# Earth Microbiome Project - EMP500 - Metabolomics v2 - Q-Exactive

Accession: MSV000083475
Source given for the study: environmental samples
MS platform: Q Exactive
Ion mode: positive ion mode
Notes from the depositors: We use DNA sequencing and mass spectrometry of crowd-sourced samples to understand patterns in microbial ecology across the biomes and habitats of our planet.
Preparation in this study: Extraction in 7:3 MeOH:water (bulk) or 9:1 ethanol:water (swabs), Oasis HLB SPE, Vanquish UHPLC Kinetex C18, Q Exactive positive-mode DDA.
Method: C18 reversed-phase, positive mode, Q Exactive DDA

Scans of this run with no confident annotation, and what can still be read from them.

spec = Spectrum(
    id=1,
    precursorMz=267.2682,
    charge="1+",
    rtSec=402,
    peak_list=[(95.0855, 100.0, "C7H11+"), (81.0700, 81.6, "C6H9+"), (109.1012, 56.8, "C8H13+"), (267.2681, 56.2, "C18H35O+ precursor"), (97.1012, 45.0, "C7H13+"), (83.0856, 44.8, "C6H11+"), (69.0702, 39.1, "C5H9+"), (67.0546, 35.3, "C5H7+"), (71.0494, 31.2, "C4H7O+"), (57.0703, 26.7, "C4H9+"), (123.1167, 23.7, "C9H15+"), (55.0547, 21.4, "C4H7+"), (71.0858, 17.9, "C5H11+"), (111.1168, 17.9, "C8H15+")]
)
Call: Ion formula C18H35O+; adduct and structure open. Likely class: Fatty Acyls.

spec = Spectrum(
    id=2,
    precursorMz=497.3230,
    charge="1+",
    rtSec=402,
    peak_list=[(98.9842, 100.0, "H4O4P+"), (173.0210, 50.0, "C3H10O6P+"), (97.1012, 13.6, "C7H13+"), (69.0702, 13.5, "C5H9+"), (75.0443, 12.5, "C3H7O2+"), (83.0857, 11.7, "C6H11+"), (95.0856, 9.2, "C7H11+"), (81.0700, 9.2, "C6H9+"), (109.1012, 7.4, "C8H13+"), (111.1168, 6.8, "C8H15+"), (155.0103, 6.7, "C3H8O5P+"), (57.0704, 5.8, "C4H9+"), (67.0546, 5.3, "C5H7+"), (497.3172, 5.0)]
)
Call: Tentatively the lipid LPG O-18:1 (C24H49O8P, [M+H]+).

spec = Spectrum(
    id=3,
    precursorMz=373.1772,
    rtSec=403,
    peak_list=[(373.1772, 100.0, "C20H30KO4+ precursor"), (289.2157, 42.7, "C19H29O2+"), (355.2645, 34.2), (95.0855, 20.3, "C7H11+"), (253.1949, 19.9, "C19H25+"), (133.1012, 19.4, "C10H13+"), (147.1167, 19.1, "C11H15+"), (271.2055, 15.5, "C19H27O+"), (159.1168, 12.6, "C12H15+"), (81.0698, 12.6, "C6H9+"), (135.1165, 12.4, "C10H15+"), (109.1012, 12.2, "C8H13+"), (93.0699, 12.2, "C7H9+"), (121.1010, 12.1, "C9H13+")]
)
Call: Ion formula probably C20H30KO4+.
